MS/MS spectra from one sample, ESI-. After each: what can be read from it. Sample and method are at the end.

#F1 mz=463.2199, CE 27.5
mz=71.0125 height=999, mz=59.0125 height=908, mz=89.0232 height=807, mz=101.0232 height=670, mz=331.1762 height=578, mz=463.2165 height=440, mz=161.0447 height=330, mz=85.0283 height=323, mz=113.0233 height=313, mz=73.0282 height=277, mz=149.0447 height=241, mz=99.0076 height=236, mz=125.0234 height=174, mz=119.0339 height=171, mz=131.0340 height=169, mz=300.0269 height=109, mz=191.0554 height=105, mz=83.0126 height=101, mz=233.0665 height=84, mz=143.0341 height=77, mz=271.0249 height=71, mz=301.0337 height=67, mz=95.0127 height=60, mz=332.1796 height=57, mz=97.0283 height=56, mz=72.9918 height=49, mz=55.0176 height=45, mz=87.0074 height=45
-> Formula candidates: C22H31N4O7- (score 0.32, explains 94%). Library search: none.

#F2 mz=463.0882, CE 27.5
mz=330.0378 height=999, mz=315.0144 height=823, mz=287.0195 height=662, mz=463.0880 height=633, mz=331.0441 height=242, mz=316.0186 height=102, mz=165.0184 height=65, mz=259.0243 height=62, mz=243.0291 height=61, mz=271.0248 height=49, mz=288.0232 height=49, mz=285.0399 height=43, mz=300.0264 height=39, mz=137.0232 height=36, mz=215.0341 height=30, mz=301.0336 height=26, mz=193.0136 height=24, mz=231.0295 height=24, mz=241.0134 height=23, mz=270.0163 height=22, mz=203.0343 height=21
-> [M-H]- of C21H20O12; a weak lead is COc1cc(-c2oc3cc(O)cc(O)c3c(=O)c2OC2OC(CO)C(O)C2O)cc(O)c1O or something close to it. Class: Flavonoids. Estimated probability 0.52.
Peak assignments: 259.0243: C13H7O6-; 285.0399: C15H9O6-; 330.0378: C16H10O8-•; 463.0880: C21H19O12- precursor

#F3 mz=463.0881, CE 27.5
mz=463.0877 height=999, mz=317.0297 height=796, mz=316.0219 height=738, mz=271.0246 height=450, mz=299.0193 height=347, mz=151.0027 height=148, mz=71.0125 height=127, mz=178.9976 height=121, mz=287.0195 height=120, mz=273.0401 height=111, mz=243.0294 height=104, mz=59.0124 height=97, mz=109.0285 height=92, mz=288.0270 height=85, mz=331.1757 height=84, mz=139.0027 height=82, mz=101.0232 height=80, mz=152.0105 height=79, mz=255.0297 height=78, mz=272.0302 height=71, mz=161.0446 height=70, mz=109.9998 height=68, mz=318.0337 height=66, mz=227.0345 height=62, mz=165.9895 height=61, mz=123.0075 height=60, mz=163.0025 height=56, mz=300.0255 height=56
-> [M-H]- of C21H20O12; a weak lead is Myricitrin, CC1OC(Oc2c(-c3cc(O)c(O)c(O)c3)oc3cc(O)cc(O)c3c2=O)C(O)C(O)C1O or something close to it. Estimated probability 0.59.
Peak assignments: 227.0345: C13H7O4-; 243.0294: C13H7O5-; 273.0401: C14H9O6-; 288.0270: C14H8O7-•; 316.0219: C15H8O8-•; 317.0297: C15H9O8-; 463.0877: C21H19O12- precursor
Chance of each structure for C21H20O12 [M-H]-: Myricitrin, CC1OC(Oc2c(-c3cc(O)c(O)c(O)c3)oc3cc(O)cc(O)c3c2=O)C(O)C(O)C1O: 0.14; other: 0.86

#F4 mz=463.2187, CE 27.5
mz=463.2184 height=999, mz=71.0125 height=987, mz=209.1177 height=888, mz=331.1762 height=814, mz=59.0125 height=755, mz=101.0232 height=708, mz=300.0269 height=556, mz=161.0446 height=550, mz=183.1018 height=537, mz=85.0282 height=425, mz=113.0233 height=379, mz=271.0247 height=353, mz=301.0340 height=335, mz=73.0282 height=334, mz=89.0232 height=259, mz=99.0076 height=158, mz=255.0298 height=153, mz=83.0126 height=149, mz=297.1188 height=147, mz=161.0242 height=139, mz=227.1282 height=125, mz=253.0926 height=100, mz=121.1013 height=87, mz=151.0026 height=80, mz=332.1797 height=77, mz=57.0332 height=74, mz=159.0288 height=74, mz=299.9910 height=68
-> Tentative composition C21H35O11-. The call may need more than this one scan.

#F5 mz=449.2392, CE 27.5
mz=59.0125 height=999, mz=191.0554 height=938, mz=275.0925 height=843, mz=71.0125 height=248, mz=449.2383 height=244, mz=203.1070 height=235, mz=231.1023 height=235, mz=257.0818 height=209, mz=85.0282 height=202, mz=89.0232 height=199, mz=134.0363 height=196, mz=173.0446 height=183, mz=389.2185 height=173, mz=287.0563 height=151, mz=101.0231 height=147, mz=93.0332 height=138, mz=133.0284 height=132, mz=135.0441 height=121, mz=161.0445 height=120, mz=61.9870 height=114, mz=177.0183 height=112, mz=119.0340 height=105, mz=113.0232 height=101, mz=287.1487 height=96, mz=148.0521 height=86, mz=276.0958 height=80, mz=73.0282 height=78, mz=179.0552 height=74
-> Tentative composition C21H37O10-. The call may need more than this one scan.

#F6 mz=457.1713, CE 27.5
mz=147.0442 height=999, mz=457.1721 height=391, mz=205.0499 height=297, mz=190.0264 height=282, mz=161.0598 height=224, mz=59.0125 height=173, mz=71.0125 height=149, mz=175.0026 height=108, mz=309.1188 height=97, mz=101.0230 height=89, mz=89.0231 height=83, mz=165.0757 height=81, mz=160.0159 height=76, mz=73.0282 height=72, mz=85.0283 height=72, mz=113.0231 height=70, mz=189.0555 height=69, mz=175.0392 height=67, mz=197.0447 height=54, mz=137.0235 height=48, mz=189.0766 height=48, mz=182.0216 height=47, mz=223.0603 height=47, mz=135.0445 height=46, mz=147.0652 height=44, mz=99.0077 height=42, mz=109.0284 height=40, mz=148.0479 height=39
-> Tentative composition C21H29O11-. The call may need more than this one scan.

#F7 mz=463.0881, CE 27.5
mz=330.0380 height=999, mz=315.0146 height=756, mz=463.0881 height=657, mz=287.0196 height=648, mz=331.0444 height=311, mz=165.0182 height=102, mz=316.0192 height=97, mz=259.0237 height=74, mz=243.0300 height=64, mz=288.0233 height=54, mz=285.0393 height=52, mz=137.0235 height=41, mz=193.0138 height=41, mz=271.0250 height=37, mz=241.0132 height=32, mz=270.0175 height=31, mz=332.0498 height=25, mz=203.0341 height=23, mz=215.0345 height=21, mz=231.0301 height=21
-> [M-H]- of C21H20O12; a weak lead is COc1cc(-c2oc3cc(O)cc(O)c3c(=O)c2OC2OC(CO)C(O)C2O)cc(O)c1O or something close to it. Class: Flavonoids. Estimated probability 0.52.
Peak assignments: 193.0138: C9H5O5-; 243.0300: C13H7O5-; 330.0380: C16H10O8-•; 463.0881: C21H19O12- precursor

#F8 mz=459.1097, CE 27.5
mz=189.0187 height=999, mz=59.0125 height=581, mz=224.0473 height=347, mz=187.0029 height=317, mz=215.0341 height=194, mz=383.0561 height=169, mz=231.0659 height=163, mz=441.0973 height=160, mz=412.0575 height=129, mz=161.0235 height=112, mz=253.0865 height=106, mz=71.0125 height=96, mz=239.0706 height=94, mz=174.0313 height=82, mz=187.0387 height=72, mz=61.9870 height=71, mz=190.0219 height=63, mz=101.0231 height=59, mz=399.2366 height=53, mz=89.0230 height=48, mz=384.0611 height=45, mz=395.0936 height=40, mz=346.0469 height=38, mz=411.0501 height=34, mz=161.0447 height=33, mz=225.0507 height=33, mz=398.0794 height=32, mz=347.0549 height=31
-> No formula scored well. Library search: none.

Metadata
Organism listed for the study: Carya illinoinensis
Instrument: Q Exactive
Data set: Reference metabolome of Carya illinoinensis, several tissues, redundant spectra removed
